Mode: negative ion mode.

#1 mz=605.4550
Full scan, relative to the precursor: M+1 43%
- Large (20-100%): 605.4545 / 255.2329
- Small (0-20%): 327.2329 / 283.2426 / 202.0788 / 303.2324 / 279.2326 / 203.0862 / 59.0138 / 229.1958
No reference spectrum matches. Tentative formulas, best first: C33H66O7P-, score 0.80. Under C33H66O7P-: main product ions: 327.2329 C22H31O2-, 303.2324 C20H31O2-, 283.2426 C21H31-, 279.2326 C18H31O2-, 255.2329 C16H31O2-, 229.1958 C17H25-, 59.0138 C2H3O2-. Observed at 69 s. Energy setting: 33.

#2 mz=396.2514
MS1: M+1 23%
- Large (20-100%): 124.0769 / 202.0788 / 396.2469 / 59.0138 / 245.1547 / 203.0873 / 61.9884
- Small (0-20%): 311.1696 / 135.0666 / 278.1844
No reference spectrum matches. Tentative formulas, best first: C18H39NO6P-, score 0.75. Under C18H39NO6P-: fragment formulas: 245.1547 C16H21O2-, 124.0769 C7H10NO-, 59.0138 C2H3O2-. Observed at 67 s. Energy setting: 33.

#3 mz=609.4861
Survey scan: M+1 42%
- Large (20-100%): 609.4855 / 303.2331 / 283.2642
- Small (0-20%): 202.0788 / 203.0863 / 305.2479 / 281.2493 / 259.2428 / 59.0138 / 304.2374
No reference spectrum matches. Tentative formulas, best first: C33H70O7P-, score 0.74. Under C33H70O7P-: assigned ions: 305.2479 C20H33O2-, 303.2331 C20H31O2-, 283.2642 C18H35O2-, 281.2493 C18H33O2-, 259.2428 C19H31-, 59.0138 C2H3O2-. Observed at 68 s. Energy setting: 33.

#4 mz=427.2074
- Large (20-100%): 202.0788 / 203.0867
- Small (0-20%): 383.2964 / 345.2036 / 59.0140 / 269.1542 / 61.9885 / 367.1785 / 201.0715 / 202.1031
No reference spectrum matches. Tentative formulas, best first: C20H31N2O8-, score 0.26. By mass alone: 59.0140 C2H3O2-. The spectrum may be mixed. Observed at 76 s. Energy setting: 33.

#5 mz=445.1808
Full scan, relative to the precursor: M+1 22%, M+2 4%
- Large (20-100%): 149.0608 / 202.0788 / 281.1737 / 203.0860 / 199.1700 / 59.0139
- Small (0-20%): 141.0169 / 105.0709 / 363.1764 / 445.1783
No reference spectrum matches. No confident formula. By mass alone: 105.0709 C8H9-, 59.0139 C2H3O2-. Observed at 75 s. Energy setting: 33.

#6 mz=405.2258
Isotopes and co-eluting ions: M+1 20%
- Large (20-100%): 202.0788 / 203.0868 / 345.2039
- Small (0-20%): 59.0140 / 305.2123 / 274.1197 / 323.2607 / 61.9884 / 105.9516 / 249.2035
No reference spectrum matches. No confident formula. Neutral losses: C2H4O2 to 345.2039. By mass alone: 59.0140 C2H3O2-. Observed at 76 s. Energy setting: 33.

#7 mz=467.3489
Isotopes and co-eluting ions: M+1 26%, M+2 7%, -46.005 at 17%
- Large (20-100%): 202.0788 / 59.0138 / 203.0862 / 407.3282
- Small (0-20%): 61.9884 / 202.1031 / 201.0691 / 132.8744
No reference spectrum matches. No confident formula. Neutral losses: C2H4O2 to 407.3282. By mass alone: 59.0138 C2H3O2-. Observed at 74 s. Energy setting: 33.

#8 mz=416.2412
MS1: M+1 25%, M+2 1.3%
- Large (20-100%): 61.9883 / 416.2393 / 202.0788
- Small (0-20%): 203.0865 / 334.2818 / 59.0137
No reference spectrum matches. Tentative formulas, best first: C17H39NO8P-, score 0.24. Observed at 67 s. Energy setting: 33.

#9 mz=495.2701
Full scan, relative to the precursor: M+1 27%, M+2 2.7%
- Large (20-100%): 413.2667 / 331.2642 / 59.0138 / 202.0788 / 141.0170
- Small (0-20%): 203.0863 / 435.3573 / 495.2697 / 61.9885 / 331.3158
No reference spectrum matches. Tentative formulas, best first: C25H39N2O8-, score 0.15. By mass alone: 59.0138 C2H3O2-. Observed at 66 s. Energy setting: 33.

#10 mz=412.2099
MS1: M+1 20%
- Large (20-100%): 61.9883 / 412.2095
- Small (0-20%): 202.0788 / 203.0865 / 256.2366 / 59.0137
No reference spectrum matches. Tentative formulas, best first: C17H35NO8P-, score 0.43. Observed at 69 s. Energy setting: 33.

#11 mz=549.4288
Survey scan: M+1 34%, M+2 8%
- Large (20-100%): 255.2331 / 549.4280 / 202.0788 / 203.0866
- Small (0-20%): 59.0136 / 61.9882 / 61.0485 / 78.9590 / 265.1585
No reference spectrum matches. Tentative formulas, best first: C30H62O6P-, score 0.75. If right, neutral C30H63O6P, [M-H]-. Observed at 70 s. Energy setting: 33.

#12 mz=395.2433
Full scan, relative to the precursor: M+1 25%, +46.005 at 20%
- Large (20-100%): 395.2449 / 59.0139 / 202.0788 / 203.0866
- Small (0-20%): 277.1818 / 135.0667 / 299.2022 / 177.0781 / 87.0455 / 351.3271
Ion formula probably C22H35O6-. Observed at 68 s. Energy setting: 33.
Peak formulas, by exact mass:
- 59.0139 C2H3O2-
- 87.0455 C4H7O2-
- 135.0667 C5H11O4-
- 277.1818 C17H25O3-
- 299.2022 C20H27O2-
- 395.2449 C22H35O6- (precursor)

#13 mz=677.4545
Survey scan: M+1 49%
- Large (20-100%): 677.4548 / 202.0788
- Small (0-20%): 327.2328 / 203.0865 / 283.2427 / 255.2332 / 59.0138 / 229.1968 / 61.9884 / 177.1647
Tentatively the lipid PA O-36:6 (C39H67O7P, [M-H]-). Observed at 69 s. Energy setting: 33.
Peak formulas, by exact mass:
- 59.0138 C2H3O2-
- 177.1647 C13H21-
- 229.1968 C17H25-
- 255.2332 C16H31O2-
- 283.2427 C21H31-
- 327.2328 C22H31O2-
- 677.4548 C39H66O7P- (precursor)

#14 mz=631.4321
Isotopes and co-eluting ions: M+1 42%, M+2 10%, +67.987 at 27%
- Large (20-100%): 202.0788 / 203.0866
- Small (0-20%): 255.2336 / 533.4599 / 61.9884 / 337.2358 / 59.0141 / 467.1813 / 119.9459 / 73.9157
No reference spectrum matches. Tentative formulas, best first: C36H59N2O7-, score 0.38. By mass alone: 59.0141 C2H3O2-. Observed at 71 s. Energy setting: 33.

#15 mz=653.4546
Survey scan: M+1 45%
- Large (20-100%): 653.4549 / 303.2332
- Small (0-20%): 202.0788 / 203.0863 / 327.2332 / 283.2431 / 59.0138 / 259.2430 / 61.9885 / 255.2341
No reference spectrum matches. Tentative formulas, best first: C39H61N2O6-, score 0.16. By mass alone: 59.0138 C2H3O2-. Observed at 69 s. Energy setting: 33.

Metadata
Acquired on: Thermo Orbitrap Exploris 120
This injection: run type: pooled QC; chromatography: HILIC; ACQUITY UPLC BEH Amide (150 x 2.1 mm, 1.7 μm); material: Colon
Project: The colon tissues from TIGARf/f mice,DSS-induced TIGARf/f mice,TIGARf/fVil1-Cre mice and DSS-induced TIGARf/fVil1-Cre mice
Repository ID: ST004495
